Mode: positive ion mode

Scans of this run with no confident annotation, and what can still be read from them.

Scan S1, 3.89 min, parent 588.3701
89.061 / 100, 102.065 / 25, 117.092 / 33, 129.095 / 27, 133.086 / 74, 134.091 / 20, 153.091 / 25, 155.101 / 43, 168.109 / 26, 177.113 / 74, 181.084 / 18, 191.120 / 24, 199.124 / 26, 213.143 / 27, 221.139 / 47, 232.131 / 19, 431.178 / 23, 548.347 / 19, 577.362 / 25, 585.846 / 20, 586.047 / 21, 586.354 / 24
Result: Low-mass fragments fit 153.091 C9H13O2+, 133.086 C6H13O3+.

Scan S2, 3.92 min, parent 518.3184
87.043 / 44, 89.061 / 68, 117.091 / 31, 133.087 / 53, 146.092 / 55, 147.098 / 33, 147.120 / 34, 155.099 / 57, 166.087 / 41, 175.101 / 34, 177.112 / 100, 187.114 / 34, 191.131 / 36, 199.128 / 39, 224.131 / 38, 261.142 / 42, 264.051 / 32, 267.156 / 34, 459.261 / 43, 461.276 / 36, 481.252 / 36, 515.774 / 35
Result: Low-mass fragments fit 146.092 C5H12N3O2+, 117.091 C6H13O2+, 87.043 C4H7O2+.

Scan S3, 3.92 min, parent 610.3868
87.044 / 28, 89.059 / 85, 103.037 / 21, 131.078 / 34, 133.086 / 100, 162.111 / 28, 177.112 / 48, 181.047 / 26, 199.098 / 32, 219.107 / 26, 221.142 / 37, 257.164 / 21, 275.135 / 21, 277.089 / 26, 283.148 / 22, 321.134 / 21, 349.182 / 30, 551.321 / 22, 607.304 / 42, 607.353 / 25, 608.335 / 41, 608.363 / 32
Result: Low-mass fragments fit 133.086 C6H13O3+, 87.044 C4H7O2+.

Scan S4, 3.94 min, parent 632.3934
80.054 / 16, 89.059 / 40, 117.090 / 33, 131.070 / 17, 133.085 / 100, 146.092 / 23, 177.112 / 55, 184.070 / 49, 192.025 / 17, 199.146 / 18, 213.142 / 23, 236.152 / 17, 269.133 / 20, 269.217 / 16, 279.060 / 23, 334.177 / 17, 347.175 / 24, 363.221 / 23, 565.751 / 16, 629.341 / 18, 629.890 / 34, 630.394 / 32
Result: Low-mass fragments fit 89.059 C4H9O2+.

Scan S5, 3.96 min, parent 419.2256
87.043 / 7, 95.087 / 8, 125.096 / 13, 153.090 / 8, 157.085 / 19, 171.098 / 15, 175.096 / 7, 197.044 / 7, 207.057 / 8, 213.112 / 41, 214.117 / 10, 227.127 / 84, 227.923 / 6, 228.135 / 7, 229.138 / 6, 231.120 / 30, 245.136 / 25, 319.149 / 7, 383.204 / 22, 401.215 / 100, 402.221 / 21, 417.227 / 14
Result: Tentative composition C20H35O9+.
Peak assignments: 87.043 C4H7O2+; 125.096 C8H13O+; 153.090 C9H13O2+; 157.085 C8H13O3+; 175.096 C8H15O4+; 197.044 C9H9O5+; 213.112 C11H17O4+; 227.127 C12H19O4+; 383.204 C20H31O7+ loss of 2 H2O; 401.215 C20H33O8+ loss of H2O

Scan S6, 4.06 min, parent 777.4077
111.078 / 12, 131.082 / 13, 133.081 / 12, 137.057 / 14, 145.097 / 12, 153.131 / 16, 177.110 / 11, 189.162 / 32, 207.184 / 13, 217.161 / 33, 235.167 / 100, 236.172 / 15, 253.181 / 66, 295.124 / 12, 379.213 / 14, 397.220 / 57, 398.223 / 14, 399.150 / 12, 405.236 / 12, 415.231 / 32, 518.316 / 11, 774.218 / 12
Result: Low-mass fragments fit 145.097 C6H13N2O2+.

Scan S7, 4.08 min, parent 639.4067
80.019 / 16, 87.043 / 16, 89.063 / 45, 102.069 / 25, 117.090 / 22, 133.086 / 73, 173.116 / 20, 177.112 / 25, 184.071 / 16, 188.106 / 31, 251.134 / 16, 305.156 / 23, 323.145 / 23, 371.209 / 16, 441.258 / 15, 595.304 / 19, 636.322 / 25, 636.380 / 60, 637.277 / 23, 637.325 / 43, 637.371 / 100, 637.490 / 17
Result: Low-mass fragments fit 117.090 C6H13O2+, 87.043 C4H7O2+.

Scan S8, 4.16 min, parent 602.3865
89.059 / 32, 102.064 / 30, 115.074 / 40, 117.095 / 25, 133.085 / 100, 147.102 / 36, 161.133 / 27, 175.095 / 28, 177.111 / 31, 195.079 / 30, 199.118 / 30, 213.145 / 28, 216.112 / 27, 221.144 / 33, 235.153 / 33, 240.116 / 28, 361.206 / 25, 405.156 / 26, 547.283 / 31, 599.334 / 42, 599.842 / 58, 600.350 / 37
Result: Tentative composition C31H56NO10+. A better scan would help confirm this.
